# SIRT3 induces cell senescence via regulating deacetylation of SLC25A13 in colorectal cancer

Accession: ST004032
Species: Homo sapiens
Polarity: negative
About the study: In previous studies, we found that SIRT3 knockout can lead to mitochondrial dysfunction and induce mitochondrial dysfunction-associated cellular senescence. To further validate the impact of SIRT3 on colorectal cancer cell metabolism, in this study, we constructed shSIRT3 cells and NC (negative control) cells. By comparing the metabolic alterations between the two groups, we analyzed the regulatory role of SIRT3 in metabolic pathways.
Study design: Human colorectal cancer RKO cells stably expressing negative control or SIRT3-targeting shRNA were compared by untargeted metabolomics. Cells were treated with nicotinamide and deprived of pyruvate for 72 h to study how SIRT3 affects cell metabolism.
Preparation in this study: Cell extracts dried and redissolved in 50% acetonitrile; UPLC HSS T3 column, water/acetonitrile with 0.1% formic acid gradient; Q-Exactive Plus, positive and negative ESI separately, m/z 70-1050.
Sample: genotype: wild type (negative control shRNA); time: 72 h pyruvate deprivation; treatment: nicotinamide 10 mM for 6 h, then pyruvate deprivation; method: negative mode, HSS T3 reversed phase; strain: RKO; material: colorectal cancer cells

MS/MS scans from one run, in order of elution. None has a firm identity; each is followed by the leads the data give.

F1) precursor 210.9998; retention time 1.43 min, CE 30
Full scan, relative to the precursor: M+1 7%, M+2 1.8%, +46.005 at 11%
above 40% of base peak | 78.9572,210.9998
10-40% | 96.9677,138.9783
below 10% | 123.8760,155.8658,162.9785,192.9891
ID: Reads as inorganic or metal-containing ion. (p = 0.80)

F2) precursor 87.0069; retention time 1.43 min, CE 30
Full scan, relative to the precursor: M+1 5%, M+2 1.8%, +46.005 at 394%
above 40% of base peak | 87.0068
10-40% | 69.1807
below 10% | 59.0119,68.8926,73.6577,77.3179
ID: Reads as inorganic or metal-containing ion. A better scan would help confirm this. (p = 0.78)

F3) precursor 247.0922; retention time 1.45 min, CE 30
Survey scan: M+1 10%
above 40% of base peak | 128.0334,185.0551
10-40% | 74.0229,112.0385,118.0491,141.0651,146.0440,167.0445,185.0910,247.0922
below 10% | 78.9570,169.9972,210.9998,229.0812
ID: Losses from the precursor: C5H7NO3 to 118.0491.

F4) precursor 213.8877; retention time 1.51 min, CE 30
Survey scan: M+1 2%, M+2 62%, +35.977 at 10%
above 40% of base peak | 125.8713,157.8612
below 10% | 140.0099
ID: Reads as inorganic or metal-containing ion. (p = 0.80)

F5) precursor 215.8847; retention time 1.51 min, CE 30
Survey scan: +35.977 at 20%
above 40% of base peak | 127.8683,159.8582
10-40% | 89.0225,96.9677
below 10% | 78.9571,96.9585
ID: Reads as inorganic or metal-containing ion. (p = 0.80)

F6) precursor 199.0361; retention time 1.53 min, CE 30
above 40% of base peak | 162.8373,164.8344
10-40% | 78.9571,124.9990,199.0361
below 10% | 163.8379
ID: Reads as inorganic or metal-containing ion. A better scan would help confirm this. (p = 0.70) The spectrum may be mixed.

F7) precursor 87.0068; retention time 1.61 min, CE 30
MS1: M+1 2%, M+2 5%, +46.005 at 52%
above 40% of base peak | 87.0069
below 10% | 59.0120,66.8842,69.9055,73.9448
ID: Reads as inorganic or metal-containing ion. (p = 0.65)

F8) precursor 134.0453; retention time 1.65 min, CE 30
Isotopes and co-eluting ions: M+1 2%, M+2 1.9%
above 40% of base peak | 134.0453 [C4H8NO4- precursor]
10-40% | 107.0344 [C3H7O4- (HCN lost)]
below 10% | 92.0235
ID: The ion is C4H8NO4-. A better scan would help confirm this. (p = 0.90)

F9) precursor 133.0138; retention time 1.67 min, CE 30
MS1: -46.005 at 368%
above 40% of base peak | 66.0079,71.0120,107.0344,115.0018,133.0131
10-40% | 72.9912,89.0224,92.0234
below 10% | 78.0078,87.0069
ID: The ion is C4H5O5-. Much of the strong signal is not assigned to this ion.

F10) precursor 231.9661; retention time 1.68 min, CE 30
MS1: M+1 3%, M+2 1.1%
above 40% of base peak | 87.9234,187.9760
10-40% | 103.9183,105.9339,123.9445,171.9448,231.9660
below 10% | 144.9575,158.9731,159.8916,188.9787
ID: Reads as inorganic or metal-containing ion. (p = 0.80)

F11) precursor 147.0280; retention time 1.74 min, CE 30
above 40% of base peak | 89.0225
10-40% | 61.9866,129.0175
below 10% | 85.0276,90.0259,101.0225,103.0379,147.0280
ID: The ion is C5H7O5-. Much of the strong signal is not assigned to this ion. The spectrum may be mixed.

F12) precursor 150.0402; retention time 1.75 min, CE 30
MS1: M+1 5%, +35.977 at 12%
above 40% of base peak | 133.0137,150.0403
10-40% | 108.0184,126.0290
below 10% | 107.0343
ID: Losses from the precursor: NH3 to 133.0137.

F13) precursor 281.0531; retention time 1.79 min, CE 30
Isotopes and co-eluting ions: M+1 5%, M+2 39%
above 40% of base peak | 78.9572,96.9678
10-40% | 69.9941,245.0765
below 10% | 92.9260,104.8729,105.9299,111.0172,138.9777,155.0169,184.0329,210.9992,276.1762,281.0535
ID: Reads as inorganic or metal-containing ion. (p = 0.80)

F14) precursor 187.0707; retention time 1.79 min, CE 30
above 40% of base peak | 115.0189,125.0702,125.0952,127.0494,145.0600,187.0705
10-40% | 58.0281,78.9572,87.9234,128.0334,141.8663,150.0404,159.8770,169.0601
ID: The ion is C7H11N2O4-. The spectrum may be mixed.

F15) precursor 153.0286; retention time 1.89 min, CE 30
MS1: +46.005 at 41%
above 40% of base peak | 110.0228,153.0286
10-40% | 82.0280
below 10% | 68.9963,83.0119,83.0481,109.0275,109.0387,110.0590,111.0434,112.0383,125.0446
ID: Losses from the precursor: HNCO to 110.0228, CO2 to 109.0387.

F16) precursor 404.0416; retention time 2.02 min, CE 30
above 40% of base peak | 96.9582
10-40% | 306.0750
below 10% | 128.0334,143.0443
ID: Candidate ion formulas, none certain: C19H15FNO4S2-, score 0.53. If right, neutral C19H16FNO4S2, [M-H]-. Assuming C19H15FNO4S2-: assigned ions: 306.0750 C18H12NO4-, 96.9582 CH2FS2-. The spectrum may be mixed.

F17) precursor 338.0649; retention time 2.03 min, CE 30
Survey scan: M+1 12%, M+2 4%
above 40% of base peak | 96.9678,128.0334 [C5H6NO3-],143.0444 [C5H7N2O3- (C5H9NO5S lost)],145.0600 [C5H9N2O3- (C5H7NO5S lost)],181.0601 [C8H9N2O3- (C2H7NO5S lost)],272.0877 [C10H14N3O6- (H2O2S lost)],338.0652 [C10H16N3O8S- precursor]
10-40% | 74.0229,199.0710 [C8H11N2O4- (C2H5NO4S lost)],241.0106,254.0770 [C10H12N3O5- (H4O3S lost)],256.0927 [C10H14N3O5- (H2O3S lost)],263.0334 [C8H11N2O6S- (C2H5NO2 lost)],274.1033 [C10H16N3O6- (O2S lost)]
ID: [M-H]- of C10H17N3O8S; a weak lead is NC(CCC(=O)NC(CS(=O)O)C(=O)NCC(=O)O)C(=O)O or something close to it. Class: Carboxylic acids and derivatives. (p = 0.53).
Chance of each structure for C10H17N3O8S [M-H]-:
  NC(CCC(=O)NC(CS(=O)O)C(=O)NCC(=O)O)C(=O)O, p=41%
  something else, p=59%

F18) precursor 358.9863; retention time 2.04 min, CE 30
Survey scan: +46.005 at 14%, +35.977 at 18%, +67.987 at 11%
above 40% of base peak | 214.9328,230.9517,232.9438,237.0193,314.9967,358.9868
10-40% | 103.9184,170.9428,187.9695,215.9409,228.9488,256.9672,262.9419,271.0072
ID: Reads as inorganic or metal-containing ion. (p = 0.80)

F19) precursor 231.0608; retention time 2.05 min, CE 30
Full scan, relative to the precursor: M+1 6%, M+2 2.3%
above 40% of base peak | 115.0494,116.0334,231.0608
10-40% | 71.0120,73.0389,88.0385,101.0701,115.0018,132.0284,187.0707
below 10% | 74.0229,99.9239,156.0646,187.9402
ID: Best ion formula, uncertain: C8H11N2O6-.

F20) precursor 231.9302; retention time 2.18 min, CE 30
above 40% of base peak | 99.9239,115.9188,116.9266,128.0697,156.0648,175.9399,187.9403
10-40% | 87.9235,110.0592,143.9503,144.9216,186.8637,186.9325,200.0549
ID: Reads as inorganic or metal-containing ion. (p = 0.80)

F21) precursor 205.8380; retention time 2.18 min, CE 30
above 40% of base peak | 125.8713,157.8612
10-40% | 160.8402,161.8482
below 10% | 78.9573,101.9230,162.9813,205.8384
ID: Reads as inorganic or metal-containing ion. (p = 0.80)

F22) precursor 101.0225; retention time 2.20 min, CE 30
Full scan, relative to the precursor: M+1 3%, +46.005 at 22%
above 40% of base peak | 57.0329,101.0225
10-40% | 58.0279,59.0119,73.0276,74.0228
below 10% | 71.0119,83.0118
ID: Losses from the precursor: H2O to 83.0118, CO to 73.0276, C2H2O to 59.0119, CO2 to 57.0329.

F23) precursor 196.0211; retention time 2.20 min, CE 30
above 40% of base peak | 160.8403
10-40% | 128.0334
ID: Reads as inorganic or metal-containing ion. (p = 0.80) The spectrum may be mixed.

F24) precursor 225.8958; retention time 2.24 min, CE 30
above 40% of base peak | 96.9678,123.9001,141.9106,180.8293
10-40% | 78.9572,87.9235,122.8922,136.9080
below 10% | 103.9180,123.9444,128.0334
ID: Reads as inorganic or metal-containing ion. (p = 0.80)

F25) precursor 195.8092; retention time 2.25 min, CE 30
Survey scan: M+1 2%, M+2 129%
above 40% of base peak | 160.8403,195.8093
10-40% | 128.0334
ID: Reads as inorganic or metal-containing ion. (p = 0.80)

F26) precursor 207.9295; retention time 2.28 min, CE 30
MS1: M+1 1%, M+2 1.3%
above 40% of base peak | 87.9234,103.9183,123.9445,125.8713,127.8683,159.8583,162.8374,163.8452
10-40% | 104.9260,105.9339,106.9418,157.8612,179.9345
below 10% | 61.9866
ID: Reads as inorganic or metal-containing ion. (p = 0.80)

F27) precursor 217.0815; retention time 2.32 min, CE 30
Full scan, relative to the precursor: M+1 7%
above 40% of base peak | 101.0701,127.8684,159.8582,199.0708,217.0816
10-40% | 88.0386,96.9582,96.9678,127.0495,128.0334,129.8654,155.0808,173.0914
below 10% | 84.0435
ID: Ion C8H13N2O5-, likely [M-H]- of C8H14N2O5; structure open.

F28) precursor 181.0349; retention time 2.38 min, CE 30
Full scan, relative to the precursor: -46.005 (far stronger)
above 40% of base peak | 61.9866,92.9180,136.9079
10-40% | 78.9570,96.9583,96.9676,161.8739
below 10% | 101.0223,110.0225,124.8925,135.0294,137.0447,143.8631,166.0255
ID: Reads as inorganic or metal-containing ion. (p = 0.80)

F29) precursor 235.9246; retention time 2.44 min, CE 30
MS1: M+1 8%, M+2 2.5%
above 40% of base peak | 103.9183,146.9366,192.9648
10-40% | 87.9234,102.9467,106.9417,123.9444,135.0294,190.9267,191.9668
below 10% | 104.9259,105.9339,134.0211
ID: Reads as inorganic or metal-containing ion. (p = 0.80)
